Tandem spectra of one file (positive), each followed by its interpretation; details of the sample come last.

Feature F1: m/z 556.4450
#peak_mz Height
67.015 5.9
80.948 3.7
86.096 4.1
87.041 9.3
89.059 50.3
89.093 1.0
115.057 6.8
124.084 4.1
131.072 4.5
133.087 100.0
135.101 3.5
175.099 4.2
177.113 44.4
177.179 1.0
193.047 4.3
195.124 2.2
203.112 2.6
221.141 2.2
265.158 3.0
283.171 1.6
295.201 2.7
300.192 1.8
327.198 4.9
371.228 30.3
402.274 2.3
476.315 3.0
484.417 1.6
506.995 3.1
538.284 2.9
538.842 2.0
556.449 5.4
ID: [M+NH4]+ of C28H58O9; probably Octaethylene glycol monododecyl ether, CCCCCCCCCCCCOCCOCCOCCOCCOCCOCCOCCOCCO or a near isomer. Confidence 0.73. RT 1038 s.
Chance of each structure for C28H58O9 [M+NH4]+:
Octaethylene glycol monododecyl ether, CCCCCCCCCCCCOCCOCCOCCOCCOCCOCCOCCOCCO (0.73)
none of these (0.27)
Peak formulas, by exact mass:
556.449 C28H62NO9+ precursor
371.228 C16H35O9+
177.113 C8H17O4+
133.087 C6H13O3+
89.059 C4H9O2+

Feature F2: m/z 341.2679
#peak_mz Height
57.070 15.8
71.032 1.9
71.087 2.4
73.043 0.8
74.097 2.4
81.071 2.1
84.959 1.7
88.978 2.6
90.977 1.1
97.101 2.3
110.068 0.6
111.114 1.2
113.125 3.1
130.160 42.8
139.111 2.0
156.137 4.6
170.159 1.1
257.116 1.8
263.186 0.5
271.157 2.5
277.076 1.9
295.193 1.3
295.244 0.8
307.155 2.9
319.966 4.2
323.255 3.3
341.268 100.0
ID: The ion is C18H38NaO4+. This ion alone may not settle the call. RT 1034 s.

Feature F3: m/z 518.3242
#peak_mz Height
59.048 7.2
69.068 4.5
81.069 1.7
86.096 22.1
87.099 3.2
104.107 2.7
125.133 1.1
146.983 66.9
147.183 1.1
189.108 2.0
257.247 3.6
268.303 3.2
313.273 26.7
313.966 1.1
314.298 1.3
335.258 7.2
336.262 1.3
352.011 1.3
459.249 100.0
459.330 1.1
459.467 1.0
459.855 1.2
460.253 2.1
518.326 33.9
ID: A weak lead: LPC 16:0, C24H50NO7P, [M+Na]+. Confidence 0.69. RT 1042 s.
Peak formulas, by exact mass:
518.326 C24H50NNaO7P+ precursor
459.249 C21H41NaO7P+
313.273 C19H37O3+
146.983 C2H5NaO4P+
86.096 C5H12N+
59.048 C3H7O+

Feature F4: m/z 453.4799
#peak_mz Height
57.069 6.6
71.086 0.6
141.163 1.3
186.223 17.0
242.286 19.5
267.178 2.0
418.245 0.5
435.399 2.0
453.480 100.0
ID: [M+H]+ of C29H60N2O; a weak lead is 1-dodecyl-3-hexadecylurea, CCCCCCCCCCCCCCCCNC(=O)NCCCCCCCCCCCC or something close to it. Likely class: Organic carbonic acids and derivatives. Confidence 0.55. RT 1034 s.
Chance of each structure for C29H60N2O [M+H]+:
1-dodecyl-3-hexadecylurea, CCCCCCCCCCCCCCCCNC(=O)NCCCCCCCCCCCC (0.55)
3-dodecyl-1,1-dioctylurea, CCCCCCCCCCCCNC(=O)N(CCCCCCCC)CCCCCCCC (0.03)
none of these (0.42)
Peak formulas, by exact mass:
453.480 C29H61N2O+ precursor
242.286 C16H36N+
186.223 C12H28N+
141.163 C10H21+
57.069 C4H9+

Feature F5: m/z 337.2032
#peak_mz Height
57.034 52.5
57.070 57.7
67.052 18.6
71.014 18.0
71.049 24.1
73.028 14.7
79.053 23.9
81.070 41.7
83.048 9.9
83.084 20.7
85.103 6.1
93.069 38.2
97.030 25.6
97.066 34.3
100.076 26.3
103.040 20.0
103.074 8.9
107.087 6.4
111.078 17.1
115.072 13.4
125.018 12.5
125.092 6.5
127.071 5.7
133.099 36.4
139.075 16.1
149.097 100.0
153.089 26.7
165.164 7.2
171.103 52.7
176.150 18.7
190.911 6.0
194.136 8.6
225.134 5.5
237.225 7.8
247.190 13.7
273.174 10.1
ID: Best ion formula, uncertain: C19H29O5+. Confidence 0.58. RT 1027 s.
Chance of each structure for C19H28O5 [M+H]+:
COC(=O)CC1CCC2(CC1)OOC1(O2)C2CC3CC(C2)CC1C3 (0.38)
CCOC(=O)C1CCC2(CC1)OOC1(O2)C2CC3CC(C2)CC1C3 (0.06)
CC(=O)OCC1CCC2(CC1)OOC1(O2)C2CC3CC(C2)CC1C3 (0.03)
none of these (0.53)
Peak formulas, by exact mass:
171.103 C9H15O3+
165.164 C12H21+
149.097 C10H13O+
139.075 C8H11O2+
107.087 C8H11+
103.074 C5H11O2+
103.040 C4H7O3+
97.066 C6H9O+
97.030 C5H5O2+
93.069 C7H9+
83.048 C5H7O+
81.070 C6H9+
73.028 C3H5O2+
71.049 C4H7O+
71.014 C3H3O2+
57.070 C4H9+
57.034 C3H5O+

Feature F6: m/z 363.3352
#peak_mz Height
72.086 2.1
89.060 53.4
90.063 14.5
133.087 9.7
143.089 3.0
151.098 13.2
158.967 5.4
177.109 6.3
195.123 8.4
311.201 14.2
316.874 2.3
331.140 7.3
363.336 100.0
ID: The ion is C21H44N2NaO+. This ion alone may not settle the call. RT 1038 s.

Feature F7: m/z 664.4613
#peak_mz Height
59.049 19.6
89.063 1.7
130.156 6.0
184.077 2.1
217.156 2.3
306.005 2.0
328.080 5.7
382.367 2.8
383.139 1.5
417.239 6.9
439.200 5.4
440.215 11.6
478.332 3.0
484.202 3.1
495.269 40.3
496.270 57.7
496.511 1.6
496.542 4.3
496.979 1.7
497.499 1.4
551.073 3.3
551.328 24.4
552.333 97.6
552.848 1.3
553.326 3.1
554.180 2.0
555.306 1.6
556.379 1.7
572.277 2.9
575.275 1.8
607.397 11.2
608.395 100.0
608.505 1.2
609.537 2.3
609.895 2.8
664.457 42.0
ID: Best ion formula, uncertain: C42H64O4P+. What was isolated is the M+1 isotope of that ion. Confidence 0.74. RT 1035 s.

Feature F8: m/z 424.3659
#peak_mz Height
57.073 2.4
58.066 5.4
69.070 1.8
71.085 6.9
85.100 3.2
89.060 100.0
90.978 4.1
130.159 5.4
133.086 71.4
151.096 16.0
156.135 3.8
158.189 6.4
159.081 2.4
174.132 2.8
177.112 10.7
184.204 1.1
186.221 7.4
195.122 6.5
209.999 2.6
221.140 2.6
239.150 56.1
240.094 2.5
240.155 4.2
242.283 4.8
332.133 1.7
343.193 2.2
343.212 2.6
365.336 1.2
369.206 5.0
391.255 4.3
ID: [M+NH4]+ of C22H46O6; probably Laureth-5, CCCCCCCCCCCCOCCOCCOCCOCCOCCO or a near isomer. Confidence 0.76. RT 1035 s.
Chance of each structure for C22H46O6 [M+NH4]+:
Laureth-5, CCCCCCCCCCCCOCCOCCOCCOCCOCCO (0.48)
CCCCCCCCCCC(C)OCCOCCOCCOCCOCCO (0.17)
CCCCCCCCCC(CC)OCCOCCOCCOCCOCCO (0.09)
CCCCCCCC(CCCC)OCCOCCOCCOCCOCCO (0.04)
none of these (0.22)
Peak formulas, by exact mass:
242.283 C16H36N+
239.150 C10H23O6+
195.122 C8H19O5+
186.221 C12H28N+
151.096 C6H15O4+
71.085 C5H11+

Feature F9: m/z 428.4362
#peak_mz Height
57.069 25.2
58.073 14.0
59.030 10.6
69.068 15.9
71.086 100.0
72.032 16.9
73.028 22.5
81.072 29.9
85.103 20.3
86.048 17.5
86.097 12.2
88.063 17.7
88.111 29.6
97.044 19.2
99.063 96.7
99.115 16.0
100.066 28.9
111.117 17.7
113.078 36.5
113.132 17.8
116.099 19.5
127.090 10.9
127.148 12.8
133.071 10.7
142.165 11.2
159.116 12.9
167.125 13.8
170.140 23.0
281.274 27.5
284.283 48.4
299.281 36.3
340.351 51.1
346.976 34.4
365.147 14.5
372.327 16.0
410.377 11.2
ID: Unassigned. RT 1041 s.

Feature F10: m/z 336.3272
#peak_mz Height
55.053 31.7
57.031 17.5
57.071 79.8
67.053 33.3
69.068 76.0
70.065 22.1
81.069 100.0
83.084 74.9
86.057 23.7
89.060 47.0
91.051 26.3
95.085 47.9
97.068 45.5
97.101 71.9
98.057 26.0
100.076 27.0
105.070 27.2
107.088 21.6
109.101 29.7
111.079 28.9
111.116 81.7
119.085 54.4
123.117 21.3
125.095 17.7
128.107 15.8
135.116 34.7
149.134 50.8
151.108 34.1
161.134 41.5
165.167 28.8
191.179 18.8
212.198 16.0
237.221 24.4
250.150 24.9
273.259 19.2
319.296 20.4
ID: Best ion formula, uncertain: C22H42NO+. Confidence 0.84. RT 1049 s.
Peak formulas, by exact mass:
273.259 C20H33+
237.221 C16H29O+
191.179 C14H23+
135.116 C10H15+
128.107 C7H14NO+
125.095 C8H13O+
123.117 C9H15+
119.085 C9H11+
111.116 C8H15+
109.101 C8H13+
105.070 C8H9+
100.076 C5H10NO+
97.101 C7H13+
95.085 C7H11+
83.084 C6H11+
81.069 C6H9+
70.065 C4H8N+
57.071 C4H9+
55.053 C4H7+

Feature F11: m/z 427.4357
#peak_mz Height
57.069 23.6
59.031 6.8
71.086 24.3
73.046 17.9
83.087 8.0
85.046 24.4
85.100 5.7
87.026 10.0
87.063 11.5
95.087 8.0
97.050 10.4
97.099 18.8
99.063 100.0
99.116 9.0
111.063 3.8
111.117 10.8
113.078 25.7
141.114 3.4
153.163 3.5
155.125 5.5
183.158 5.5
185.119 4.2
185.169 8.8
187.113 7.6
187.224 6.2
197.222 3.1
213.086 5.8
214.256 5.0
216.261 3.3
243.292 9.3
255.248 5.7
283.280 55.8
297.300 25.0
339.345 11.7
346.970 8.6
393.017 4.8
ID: Unassigned. RT 1028 s.

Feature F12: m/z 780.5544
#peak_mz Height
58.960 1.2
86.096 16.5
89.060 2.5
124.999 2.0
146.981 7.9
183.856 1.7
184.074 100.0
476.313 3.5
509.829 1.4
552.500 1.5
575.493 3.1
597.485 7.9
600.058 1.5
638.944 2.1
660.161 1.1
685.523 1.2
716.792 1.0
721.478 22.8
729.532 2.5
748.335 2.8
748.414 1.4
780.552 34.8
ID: Probably PC 36:5, C44H78NO8P, as [M+H]+. Confidence 0.80. RT 1029 s.
Peak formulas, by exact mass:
780.552 C44H79NO8P+ precursor
721.478 C41H70O8P+
184.074 C5H15NO4P+
86.096 C5H12N+

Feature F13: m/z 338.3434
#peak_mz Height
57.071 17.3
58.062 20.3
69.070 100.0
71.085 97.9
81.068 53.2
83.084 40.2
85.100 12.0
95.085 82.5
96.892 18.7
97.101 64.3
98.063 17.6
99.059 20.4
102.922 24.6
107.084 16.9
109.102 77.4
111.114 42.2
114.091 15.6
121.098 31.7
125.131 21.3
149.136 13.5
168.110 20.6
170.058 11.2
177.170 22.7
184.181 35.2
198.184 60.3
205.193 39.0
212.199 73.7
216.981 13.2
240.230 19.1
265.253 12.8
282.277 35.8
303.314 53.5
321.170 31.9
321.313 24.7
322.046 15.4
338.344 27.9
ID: A weak lead: FA 22:1 amide, C22H43NO, [M+H]+. RT 1046 s.

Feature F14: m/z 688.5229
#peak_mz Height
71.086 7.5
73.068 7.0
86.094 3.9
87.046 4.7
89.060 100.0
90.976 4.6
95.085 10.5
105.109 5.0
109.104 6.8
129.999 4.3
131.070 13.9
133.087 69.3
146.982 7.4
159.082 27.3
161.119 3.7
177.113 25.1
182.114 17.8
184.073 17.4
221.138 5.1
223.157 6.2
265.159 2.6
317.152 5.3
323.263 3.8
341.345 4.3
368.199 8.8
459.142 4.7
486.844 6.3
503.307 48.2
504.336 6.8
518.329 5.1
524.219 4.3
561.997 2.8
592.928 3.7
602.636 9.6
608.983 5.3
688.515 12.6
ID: Likely formula C34H70O12 ([M+NH4]+, ion C34H74NO12+). Confidence 0.75. RT 1044 s.
Chance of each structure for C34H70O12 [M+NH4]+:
CCCCCCCCCCCCOCCOCCOCCOCCOCCOCCOCCOCCOCCOCCOCCO (0.20)
none of these (0.80)
Peak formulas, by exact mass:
688.515 C34H74NO12+ precursor
503.307 C22H47O12+
341.345 C22H45O2+
221.138 C10H21O5+
177.113 C8H17O4+
133.087 C6H13O3+
131.070 C6H11O3+
95.085 C7H11+
89.060 C4H9O2+
71.086 C5H11+

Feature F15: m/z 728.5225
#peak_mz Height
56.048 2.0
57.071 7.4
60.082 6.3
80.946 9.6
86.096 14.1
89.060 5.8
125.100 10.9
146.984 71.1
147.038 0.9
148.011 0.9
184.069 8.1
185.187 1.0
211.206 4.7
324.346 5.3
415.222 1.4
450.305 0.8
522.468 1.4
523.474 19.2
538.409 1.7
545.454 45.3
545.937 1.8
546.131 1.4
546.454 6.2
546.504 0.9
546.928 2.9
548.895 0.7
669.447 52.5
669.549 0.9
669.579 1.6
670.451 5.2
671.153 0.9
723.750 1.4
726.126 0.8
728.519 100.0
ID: Likely formula C38H76NO8P ([M+Na]+, ion C38H76NNaO8P+). Likely class: Glycerophospholipids. Confidence 0.72. RT 1034 s.
Peak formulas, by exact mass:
728.519 C38H76NNaO8P+ precursor
669.447 C35H67NaO8P+
211.206 C14H27O+
146.984 C4H4O4P+
86.096 C5H12N+
57.071 C4H9+

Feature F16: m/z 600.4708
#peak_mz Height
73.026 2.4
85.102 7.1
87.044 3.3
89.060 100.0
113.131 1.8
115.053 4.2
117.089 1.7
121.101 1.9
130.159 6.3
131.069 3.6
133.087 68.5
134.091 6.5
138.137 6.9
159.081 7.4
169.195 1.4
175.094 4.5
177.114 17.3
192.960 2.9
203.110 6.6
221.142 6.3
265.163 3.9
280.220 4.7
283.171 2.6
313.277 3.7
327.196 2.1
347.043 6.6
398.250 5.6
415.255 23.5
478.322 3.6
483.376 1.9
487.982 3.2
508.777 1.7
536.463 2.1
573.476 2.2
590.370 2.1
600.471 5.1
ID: [M+NH4]+ of C30H62O10; probably Polidocanol, CCCCCCCCCCCCOCCOCCOCCOCCOCCOCCOCCOCCOCCO or a near isomer. Confidence 0.82. RT 1039 s.
Chance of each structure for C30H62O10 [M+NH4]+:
Polidocanol, CCCCCCCCCCCCOCCOCCOCCOCCOCCOCCOCCOCCOCCO (0.82)
none of these (0.18)
Peak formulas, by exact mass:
600.471 C30H66NO10+ precursor
415.255 C18H39O10+
159.081 C11H11O+
133.087 C6H13O3+
89.060 C4H9O2+
85.102 C6H13+

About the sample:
Sample origin: Mus musculus
Mass spectrometer: 6545 Q-TOF LC/MS
Preparation in this study: BALF extracted with chloroform-methanol-water (1:3:1); LC-MS/MS on Agilent 6545 Q-TOF, Poroshell 120 SB-C18 column (2.1 x 100 mm, 2.7 um), positive electrospray.
Extract: chloroform-methanol-water (1:3:1)
Latitude and longitude as deposited: 40.00 N, 83.02 W
Health: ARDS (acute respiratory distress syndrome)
Material: bronchoalveolar lavage fluid
Treatment: LPS, no vesicle treatment
Study: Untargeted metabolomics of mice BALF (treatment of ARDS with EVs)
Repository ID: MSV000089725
